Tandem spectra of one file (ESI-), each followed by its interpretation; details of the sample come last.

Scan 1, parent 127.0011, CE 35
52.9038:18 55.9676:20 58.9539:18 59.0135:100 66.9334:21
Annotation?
Reads as inorganic or metal-containing ion. Estimated probability 0.65. Retention 13.0 min.

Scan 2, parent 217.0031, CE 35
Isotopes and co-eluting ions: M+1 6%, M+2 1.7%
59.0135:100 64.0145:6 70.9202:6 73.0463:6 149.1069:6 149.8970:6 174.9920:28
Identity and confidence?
Mass differences fit C2H2O to 174.9920. No confident formula. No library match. Retention 13.1 min.

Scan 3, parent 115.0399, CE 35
59.0134:88[C2H3O2- (C3H4O lost)] 71.0497:100[C4H7O- (CO2 lost)] 88.9422:59
Annotation?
Tentative composition C5H7O3-. Estimated probability 0.89. The spectrum may be mixed. Retention 13.1 min.

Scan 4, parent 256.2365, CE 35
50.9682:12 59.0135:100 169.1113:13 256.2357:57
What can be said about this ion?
The ion is C16H31O2-. What was isolated is the M+1 isotope of that ion. Estimated probability 0.97. Retention 13.0 min.

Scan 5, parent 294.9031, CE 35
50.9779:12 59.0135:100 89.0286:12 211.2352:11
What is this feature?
Probably not a sample metabolite as such: salt cluster ion, C4H6O8ClK2-. This scan alone may not settle the call. Estimated probability 0.93. Retention 13.0 min.

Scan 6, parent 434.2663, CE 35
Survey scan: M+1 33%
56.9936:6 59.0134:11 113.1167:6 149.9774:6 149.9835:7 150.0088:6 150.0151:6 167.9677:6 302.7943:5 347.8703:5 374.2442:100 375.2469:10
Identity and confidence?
Mass differences fit C2H4O2 to 374.2442. Formula candidates: C23H36N3O5-, score 0.30. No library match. Retention 13.1 min.

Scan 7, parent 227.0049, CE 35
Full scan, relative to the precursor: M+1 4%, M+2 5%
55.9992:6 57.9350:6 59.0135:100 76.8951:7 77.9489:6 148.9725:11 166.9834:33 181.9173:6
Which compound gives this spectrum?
Mass differences fit C2H4O2 to 166.9834. Formula candidates: C6H11O5S2-, score 0.21. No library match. Retention 13.1 min.

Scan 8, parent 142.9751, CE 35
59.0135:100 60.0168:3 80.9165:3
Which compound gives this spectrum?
Tentative composition C2H4ClO5-. This ion alone may not settle the call. Estimated probability 0.74. The spectrum may be mixed. Retention 13.1 min.

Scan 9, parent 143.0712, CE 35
59.0135:100[C2H3O2- (C5H8O lost)] 80.9162:5
Identity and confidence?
Tentative composition C7H11O3-. Estimated probability 0.70. The spectrum may be mixed. Retention 13.0 min.

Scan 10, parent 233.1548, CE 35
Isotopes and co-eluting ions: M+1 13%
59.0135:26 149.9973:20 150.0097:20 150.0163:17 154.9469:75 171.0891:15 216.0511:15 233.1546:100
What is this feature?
Tentative composition C15H21O2-. This scan alone may not settle the call. Some main peaks are unassigned, so the spectrum may be mixed. Retention 13.0 min.

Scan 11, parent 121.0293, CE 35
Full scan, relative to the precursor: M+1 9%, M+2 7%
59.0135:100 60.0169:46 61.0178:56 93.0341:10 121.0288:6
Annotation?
C7H5O2-; most likely C7H6O2 as [M-H]-. No structure assigned. Some main peaks are unassigned, so the spectrum may be mixed. Retention 13.1 min.

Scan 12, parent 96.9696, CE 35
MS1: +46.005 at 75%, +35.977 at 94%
54.0172:7 60.9928:100[CHO3- (HCl lost)] 78.9587:63[CClO2- (H2O lost)] 86.9553:8 96.9691:11[CH2ClO3- (precursor)]
Best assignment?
CH2ClO3-; most likely CH3ClO3 as [M-H]-. No structure assigned. This scan alone may not settle the call. Estimated probability 0.82. Retention 13.0 min.
Chance of each structure: 0.36 chloromethanetriol, OC(O)(O)Cl as [M-H]- | 0.10 Carbonic acid, O=C(O)O as [M+Cl]- | 0.54 something else

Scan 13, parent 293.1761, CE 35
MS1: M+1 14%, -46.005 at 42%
54.0260:15 74.0805:16 78.9585:18 96.9691:19 128.8937:17 171.2140:19 220.1465:36[C14H20O2-•] 221.1544:100[C14H21O2- (C3H4O2 lost)] 236.1049:70[C13H16O4-•] 253.9003:20
Which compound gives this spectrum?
The ion is C17H25O4-. This scan alone may not settle the call. Estimated probability 0.95. Retention 13.0 min.

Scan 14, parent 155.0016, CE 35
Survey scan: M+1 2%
59.0135:100[C2H3O2- (CH4O3S lost)]
Identity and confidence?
Tentative composition C3H7O5S-. This spectrum alone may not be enough to confirm it. Estimated probability 0.78. Retention 13.1 min.
Chance of each structure for C3H8O5S [M-H]-: 0.45 LLQ, O=S(=O)(O)CC(O)CO | 0.03 2,2-dihydroxypropane-1-sulfonic acid, CC(O)(O)CS(=O)(=O)O | 0.52 something else

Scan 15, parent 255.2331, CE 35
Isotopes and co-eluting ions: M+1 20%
59.0135:100[C2H3O2- (C14H28 lost)] 75.0940:3 156.9908:5 255.2326:61[C16H31O2- (precursor)]
Which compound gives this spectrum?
C16H31O2-; most likely C16H32O2 as [M-H]-. No structure assigned. This scan alone may not settle the call. Estimated probability 0.73. Retention 13.0 min.
Chance of each structure for C16H32O2 [M-H]-: 0.11 Tetradecyl acetate, CCCCCCCCCCCCCCOC(C)=O | 0.03 tetradecan-2-yl acetate, CCCCCCCCCCCCC(C)OC(C)=O | 0.86 something else

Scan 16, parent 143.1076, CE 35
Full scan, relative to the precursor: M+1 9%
59.0135:100[C2H3O2- (C6H12 lost)] 61.0177:4 80.9163:4 109.0596:3 115.9215:3 143.1074:34[C8H15O2- (precursor)]
Which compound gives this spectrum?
C8H15O2-; most likely C8H16O2 as [M-H]-. No structure assigned. Estimated probability 0.85. Retention 13.1 min.
Chance of each structure for C8H16O2 [M-H]-: 0.27 octanoate, CCCCCCCC(=O)O | 0.06 Hexyl acetate, CCCCCCOC(C)=O | 0.67 something else

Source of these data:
Organism: Vibrio cholerae
Instrument: Thermo Fusion Orbitrap
Strain: N16961 background
Method: hilic neg
Material: bacterial cells
Genotype: wild type
Sample: sample source: Bacterial origin
Data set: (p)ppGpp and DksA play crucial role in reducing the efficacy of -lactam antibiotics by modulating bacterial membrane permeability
